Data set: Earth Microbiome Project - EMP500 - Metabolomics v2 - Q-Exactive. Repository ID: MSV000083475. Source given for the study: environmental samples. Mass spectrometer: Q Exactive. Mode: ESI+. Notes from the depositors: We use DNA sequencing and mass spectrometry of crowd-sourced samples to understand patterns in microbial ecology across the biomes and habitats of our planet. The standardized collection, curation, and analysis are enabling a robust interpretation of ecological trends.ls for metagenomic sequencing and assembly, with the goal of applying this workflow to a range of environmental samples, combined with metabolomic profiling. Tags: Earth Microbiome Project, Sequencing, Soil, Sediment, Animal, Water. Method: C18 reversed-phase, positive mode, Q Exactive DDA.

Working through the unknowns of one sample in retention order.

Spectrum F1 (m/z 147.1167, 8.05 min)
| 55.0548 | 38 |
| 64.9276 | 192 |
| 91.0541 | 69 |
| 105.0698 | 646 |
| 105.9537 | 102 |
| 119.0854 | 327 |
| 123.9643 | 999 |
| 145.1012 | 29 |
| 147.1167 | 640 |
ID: Ion formula probably C11H15+.

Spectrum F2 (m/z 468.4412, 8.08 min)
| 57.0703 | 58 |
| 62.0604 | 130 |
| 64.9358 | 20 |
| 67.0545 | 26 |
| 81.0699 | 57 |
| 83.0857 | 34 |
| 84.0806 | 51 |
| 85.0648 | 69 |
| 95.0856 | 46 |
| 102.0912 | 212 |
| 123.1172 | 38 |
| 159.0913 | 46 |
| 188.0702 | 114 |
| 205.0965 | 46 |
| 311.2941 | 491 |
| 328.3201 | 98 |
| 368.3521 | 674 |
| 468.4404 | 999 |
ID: [M+H]+ of C29H57NO3; probably CCCCCCCCCCCCCCCCCC(=O)OCCN1C(C)(C)CC(O)CC1(C)C or a near isomer.
Ranked candidates for C29H57NO3 [M+H]+: CCCCCCCCCCCCCCCCCC(=O)OCCN1C(C)(C)CC(O)CC1(C)C, p=71%; none of these, p=29%
Peak formulas, by exact mass: 57.0703 C4H9+; 62.0604 C2H8NO+; 81.0699 C6H9+; 83.0857 C6H11+; 84.0806 C5H10N+; 85.0648 C5H9O+; 95.0856 C7H11+; 102.0912 C5H12NO+; 123.1172 C9H15+; 311.2941 C20H39O2+; 328.3201 C20H42NO2+; 368.3521 C23H46NO2+; 468.4404 C29H58NO3+ precursor

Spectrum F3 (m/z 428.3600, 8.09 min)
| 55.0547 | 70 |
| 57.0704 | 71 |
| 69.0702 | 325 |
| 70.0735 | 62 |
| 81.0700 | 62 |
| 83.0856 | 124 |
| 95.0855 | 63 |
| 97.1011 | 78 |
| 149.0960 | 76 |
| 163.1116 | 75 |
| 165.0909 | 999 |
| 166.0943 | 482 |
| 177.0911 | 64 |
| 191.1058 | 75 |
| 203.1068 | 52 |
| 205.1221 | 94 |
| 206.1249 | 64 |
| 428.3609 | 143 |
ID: Ion formula probably C29H47O2+. The selected precursor is its M+1 isotope peak.

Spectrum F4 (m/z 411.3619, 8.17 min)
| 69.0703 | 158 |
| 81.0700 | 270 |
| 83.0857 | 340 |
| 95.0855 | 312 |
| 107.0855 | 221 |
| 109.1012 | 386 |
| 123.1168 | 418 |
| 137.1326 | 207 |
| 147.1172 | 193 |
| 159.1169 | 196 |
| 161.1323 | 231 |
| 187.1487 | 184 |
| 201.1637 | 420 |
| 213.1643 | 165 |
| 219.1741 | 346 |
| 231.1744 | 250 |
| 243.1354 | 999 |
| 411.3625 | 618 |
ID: Ion formula probably C29H47O+.
Ranked candidates for C29H46O [M+H]+: 4alpha-methyl-5alpha-ergosta-8,14,24(28)-trien-3beta-ol, C=C(CCC(C)C1CC=C2C3=C(CCC21C)C1(C)CCC(O)C(C)C1CC3)C(C)C, p=15%; avenastenone, CC=C(CCC(C)C1CCC2C3=CCC4CC(=O)CCC4(C)C3CCC21C)C(C)C, p=5%; 28-Norcyclomusalenone, C=C(C)C(C)CCC(C)C1CCC2(C)C3CCC4CC(=O)CCC45CC35CCC12C, p=4%; 5-Dehydroavenasterol, CC=C(CCC(C)C1CCC2C3=CC=C4CC(O)CCC4(C)C3CCC21C)C(C)C, p=3%; none of these, p=73%
Peak formulas, by exact mass: 69.0703 C5H9+; 81.0700 C6H9+; 83.0857 C6H11+; 95.0855 C7H11+; 107.0855 C8H11+; 109.1012 C8H13+; 123.1168 C9H15+; 137.1326 C10H17+; 159.1169 C12H15+; 161.1323 C12H17+; 187.1487 C14H19+; 201.1637 C15H21+; 213.1643 C16H21+; 219.1741 C15H23O+; 231.1744 C16H23O+; 411.3625 C29H47O+ precursor

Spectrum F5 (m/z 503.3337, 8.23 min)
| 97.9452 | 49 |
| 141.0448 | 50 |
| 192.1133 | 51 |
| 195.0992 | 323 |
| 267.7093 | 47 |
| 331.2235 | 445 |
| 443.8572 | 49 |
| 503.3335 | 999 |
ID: C28H48NaO6+; most likely C28H48O6 as [M+Na]+. No structure assigned.
Peak formulas, by exact mass: 195.0992 C9H16NaO3+; 331.2235 C19H32NaO3+; 503.3335 C28H48NaO6+ precursor

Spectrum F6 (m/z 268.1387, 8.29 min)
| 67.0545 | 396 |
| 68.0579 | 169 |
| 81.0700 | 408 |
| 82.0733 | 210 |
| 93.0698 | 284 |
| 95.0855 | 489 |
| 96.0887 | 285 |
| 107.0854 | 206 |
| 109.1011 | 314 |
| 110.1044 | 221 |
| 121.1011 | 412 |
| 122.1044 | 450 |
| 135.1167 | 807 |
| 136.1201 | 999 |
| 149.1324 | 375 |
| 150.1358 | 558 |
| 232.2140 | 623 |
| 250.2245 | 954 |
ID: Fragments with one fitting formula: 67.0545 C5H7+.

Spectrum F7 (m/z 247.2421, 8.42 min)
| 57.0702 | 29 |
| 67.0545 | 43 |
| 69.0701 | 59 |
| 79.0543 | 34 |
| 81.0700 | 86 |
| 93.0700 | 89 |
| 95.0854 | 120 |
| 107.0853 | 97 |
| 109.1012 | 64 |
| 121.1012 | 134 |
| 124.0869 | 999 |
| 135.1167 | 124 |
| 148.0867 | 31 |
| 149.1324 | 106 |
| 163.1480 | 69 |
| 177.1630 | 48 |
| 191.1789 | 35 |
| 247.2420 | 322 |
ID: Ion formula C18H31+; adduct and structure open. Some main peaks are unassigned, so the spectrum may be mixed.

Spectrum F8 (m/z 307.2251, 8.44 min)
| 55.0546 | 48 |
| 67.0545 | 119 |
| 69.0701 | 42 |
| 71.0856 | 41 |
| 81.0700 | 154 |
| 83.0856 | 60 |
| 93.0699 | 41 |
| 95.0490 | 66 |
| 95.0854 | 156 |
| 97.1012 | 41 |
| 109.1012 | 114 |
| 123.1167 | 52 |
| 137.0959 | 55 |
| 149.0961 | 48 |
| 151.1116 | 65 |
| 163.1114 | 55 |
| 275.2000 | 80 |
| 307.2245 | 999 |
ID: Precursor loses CH4O to 275.2000. Fragments with one fitting formula: 163.1114 C11H15O+, 151.1116 C10H15O+, 149.0961 C10H13O+, 137.0959 C9H13O+, 123.1167 C9H15+, 109.1012 C8H13+, 97.1012 C7H13+, 95.0854 C7H11+, 95.0490 C6H7O+, 93.0699 C7H9+, 83.0856 C6H11+, 81.0700 C6H9+, 71.0856 C5H11+, 69.0701 C5H9+, 67.0545 C5H7+, 55.0546 C4H7+.
